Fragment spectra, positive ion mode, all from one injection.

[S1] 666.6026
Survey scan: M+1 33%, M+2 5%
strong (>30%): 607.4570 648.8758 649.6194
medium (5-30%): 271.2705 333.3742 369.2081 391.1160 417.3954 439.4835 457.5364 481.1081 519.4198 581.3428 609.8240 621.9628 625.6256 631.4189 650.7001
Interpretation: Best ion formula, uncertain: C41H80NO5+. A better scan would help confirm this. Some main peaks are unassigned, so the spectrum may be mixed. tR 5827 s. Energy setting: 35.

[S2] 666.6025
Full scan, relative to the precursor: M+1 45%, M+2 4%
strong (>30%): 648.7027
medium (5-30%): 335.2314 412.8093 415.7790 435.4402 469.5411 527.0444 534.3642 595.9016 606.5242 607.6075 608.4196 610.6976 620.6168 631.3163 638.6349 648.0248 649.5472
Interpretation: Best ion formula, uncertain: C41H80NO5+. A better scan would help confirm this. Some main peaks are unassigned, so the spectrum may be mixed. tR 5829 s. Energy setting: 35.

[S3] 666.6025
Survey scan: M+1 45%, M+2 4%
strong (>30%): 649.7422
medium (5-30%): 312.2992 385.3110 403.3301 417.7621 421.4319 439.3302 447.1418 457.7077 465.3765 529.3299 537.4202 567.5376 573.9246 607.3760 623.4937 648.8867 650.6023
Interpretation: Best ion formula, uncertain: C41H80NO5+. A better scan would help confirm this. Some main peaks are unassigned, so the spectrum may be mixed. tR 5830 s. Energy setting: 35.

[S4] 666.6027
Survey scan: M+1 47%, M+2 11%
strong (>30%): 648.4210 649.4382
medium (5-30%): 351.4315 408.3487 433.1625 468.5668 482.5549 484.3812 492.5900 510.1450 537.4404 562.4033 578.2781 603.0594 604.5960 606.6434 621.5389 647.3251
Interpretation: Best ion formula, uncertain: C41H80NO5+. A better scan would help confirm this. Some main peaks are unassigned, so the spectrum may be mixed. tR 5831 s. Energy setting: 35.

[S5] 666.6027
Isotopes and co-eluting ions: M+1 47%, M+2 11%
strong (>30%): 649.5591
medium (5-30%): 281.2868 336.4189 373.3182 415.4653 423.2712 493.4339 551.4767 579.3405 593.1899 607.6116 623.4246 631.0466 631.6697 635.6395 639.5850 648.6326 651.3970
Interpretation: Best ion formula, uncertain: C41H80NO5+. A better scan would help confirm this. Some main peaks are unassigned, so the spectrum may be mixed. tR 5832 s. Energy setting: 35.

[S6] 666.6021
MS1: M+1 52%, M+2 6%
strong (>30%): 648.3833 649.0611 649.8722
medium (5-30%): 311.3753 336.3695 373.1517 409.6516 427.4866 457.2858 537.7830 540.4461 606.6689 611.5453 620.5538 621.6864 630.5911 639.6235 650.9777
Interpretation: Best ion formula, uncertain: C41H80NO5+. A better scan would help confirm this. Some main peaks are unassigned, so the spectrum may be mixed. tR 5833 s. Energy setting: 35.

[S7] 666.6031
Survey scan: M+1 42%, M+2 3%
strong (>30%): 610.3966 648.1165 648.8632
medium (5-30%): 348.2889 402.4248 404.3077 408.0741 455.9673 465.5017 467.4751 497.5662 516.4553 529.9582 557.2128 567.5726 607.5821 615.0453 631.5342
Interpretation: Best ion formula, uncertain: C41H80NO5+. A better scan would help confirm this. Some main peaks are unassigned, so the spectrum may be mixed. tR 5835 s. Energy setting: 35.

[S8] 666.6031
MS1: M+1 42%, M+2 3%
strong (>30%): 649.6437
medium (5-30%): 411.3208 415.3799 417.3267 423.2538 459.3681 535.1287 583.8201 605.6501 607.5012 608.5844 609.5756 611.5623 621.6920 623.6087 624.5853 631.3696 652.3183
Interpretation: Best ion formula, uncertain: C41H80NO5+. A better scan would help confirm this. Some main peaks are unassigned, so the spectrum may be mixed. tR 5836 s. Energy setting: 35.

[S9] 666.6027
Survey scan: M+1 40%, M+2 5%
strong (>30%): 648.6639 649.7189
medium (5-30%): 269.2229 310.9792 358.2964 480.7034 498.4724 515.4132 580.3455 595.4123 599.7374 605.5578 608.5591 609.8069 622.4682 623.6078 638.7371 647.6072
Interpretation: Best ion formula, uncertain: C41H80NO5+. A better scan would help confirm this. Some main peaks are unassigned, so the spectrum may be mixed. tR 5837 s. Energy setting: 35.

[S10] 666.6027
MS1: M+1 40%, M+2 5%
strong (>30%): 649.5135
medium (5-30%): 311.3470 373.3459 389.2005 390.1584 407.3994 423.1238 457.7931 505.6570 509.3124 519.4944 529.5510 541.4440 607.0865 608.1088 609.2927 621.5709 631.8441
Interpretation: Best ion formula, uncertain: C41H80NO5+. A better scan would help confirm this. Some main peaks are unassigned, so the spectrum may be mixed. tR 5838 s. Energy setting: 35.

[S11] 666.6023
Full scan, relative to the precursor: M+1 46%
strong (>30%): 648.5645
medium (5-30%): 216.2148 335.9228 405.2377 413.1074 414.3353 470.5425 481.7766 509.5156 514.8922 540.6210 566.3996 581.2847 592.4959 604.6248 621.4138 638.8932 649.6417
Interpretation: Best ion formula, uncertain: C41H80NO5+. A better scan would help confirm this. tR 5839 s. Energy setting: 35.

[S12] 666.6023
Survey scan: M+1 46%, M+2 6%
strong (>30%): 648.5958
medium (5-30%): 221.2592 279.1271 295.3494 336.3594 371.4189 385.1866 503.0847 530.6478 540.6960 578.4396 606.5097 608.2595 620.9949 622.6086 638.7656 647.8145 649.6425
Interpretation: Best ion formula, uncertain: C41H80NO5+. tR 5841 s. Energy setting: 35.

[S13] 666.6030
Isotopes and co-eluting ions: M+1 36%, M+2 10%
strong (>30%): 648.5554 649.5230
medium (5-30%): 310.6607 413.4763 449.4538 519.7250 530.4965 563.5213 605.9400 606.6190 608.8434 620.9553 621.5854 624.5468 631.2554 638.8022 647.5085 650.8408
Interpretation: Reads as inorganic or metal-containing ion. tR 5843 s. Energy setting: 35.

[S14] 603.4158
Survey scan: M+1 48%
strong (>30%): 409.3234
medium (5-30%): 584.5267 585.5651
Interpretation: Tentative formulas, best first: C36H60O5P+ 0.10. tR 5844 s. Energy setting: 35.

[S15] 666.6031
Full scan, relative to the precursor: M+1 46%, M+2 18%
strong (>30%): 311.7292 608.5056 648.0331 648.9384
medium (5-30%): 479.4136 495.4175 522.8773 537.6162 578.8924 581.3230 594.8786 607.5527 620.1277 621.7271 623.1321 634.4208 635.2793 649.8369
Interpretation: Best ion formula, uncertain: C41H80NO5+. A better scan would help confirm this. Some main peaks are unassigned, so the spectrum may be mixed. tR 5845 s. Energy setting: 35.

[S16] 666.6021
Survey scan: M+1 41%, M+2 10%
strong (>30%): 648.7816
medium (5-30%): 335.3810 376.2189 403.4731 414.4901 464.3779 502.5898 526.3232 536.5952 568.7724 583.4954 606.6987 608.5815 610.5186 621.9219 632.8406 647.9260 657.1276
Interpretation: Best ion formula, uncertain: C41H80NO5+. A better scan would help confirm this. Some main peaks are unassigned, so the spectrum may be mixed. tR 5848 s. Energy setting: 35.

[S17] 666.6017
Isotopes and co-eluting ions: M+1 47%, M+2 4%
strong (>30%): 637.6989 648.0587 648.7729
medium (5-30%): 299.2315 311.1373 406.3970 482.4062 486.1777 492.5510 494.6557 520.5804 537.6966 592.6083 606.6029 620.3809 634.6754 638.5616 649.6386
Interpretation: Best ion formula, uncertain: C41H80NO5+. A better scan would help confirm this. Some main peaks are unassigned, so the spectrum may be mixed. tR 5849 s. Energy setting: 35.

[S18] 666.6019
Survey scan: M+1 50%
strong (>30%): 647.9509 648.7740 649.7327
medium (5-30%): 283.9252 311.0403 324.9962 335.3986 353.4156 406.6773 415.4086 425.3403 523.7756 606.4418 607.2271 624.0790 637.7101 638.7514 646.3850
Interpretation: Best ion formula, uncertain: C41H80NO5+. A better scan would help confirm this. Some main peaks are unassigned, so the spectrum may be mixed. tR 5851 s. Energy setting: 35.

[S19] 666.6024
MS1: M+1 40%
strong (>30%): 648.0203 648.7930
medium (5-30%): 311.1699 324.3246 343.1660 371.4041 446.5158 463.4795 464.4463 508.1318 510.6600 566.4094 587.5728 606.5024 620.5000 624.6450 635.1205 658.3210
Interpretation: Best ion formula, uncertain: C41H80NO5+. A better scan would help confirm this. Some main peaks are unassigned, so the spectrum may be mixed. tR 5853 s. Energy setting: 35.

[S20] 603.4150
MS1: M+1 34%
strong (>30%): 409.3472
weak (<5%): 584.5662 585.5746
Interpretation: Best ion formula, uncertain: C38H55N2O4+. tR 5854 s. Energy setting: 35.
Candidates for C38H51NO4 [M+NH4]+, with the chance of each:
- Myrophine, CCCCCCCCCCCCCC(=O)OC1C=CC2C3Cc4ccc(OCc5ccccc5)c5c4C2(CCN3C)C1O5: 0.25
- none of these: 0.75
Assigned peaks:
- 409.3472 = C29H45O+

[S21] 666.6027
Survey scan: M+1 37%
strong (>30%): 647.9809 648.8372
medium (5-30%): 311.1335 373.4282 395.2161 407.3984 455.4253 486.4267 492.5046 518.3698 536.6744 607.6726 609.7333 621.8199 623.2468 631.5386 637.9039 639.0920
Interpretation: Best ion formula, uncertain: C41H80NO5+. A better scan would help confirm this. Some main peaks are unassigned, so the spectrum may be mixed. tR 5855 s. Energy setting: 35.

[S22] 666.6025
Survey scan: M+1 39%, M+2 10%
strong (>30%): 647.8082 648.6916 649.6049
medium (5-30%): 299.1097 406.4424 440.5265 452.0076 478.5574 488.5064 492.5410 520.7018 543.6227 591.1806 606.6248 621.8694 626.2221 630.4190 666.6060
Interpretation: Best ion formula, uncertain: C41H80NO5+. A better scan would help confirm this. Some main peaks are unassigned, so the spectrum may be mixed. tR 5856 s. Energy setting: 35.

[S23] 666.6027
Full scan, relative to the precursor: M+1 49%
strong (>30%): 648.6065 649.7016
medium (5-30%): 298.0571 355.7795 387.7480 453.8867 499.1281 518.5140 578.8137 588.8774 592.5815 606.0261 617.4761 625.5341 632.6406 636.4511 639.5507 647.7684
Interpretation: Best ion formula, uncertain: C41H80NO5+. A better scan would help confirm this. Some main peaks are unassigned, so the spectrum may be mixed. tR 5858 s. Energy setting: 35.

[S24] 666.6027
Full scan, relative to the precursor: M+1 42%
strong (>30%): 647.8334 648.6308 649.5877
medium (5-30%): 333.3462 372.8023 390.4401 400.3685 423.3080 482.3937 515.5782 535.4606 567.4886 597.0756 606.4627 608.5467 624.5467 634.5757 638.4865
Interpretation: Best ion formula, uncertain: C41H80NO5+. A better scan would help confirm this. Some main peaks are unassigned, so the spectrum may be mixed. tR 5860 s. Energy setting: 35.

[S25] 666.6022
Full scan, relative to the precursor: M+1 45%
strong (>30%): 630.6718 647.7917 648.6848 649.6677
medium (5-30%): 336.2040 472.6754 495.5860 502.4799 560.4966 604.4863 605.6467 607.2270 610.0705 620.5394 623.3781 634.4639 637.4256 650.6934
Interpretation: Best ion formula, uncertain: C41H80NO5+. A better scan would help confirm this. Some main peaks are unassigned, so the spectrum may be mixed. tR 5862 s. Energy setting: 35.

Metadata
Listed for the study as a whole: Petroselinum crispum, blank sample
Instrument: LTQ-FT (Thermo Fisher Scientific)
Sample metadata: tissue: root; organism: Petroselinum crispum; cultivar: Paramount; treatment: cultivation shelf grown
Project: LC-MS analysis of parsley
Accession: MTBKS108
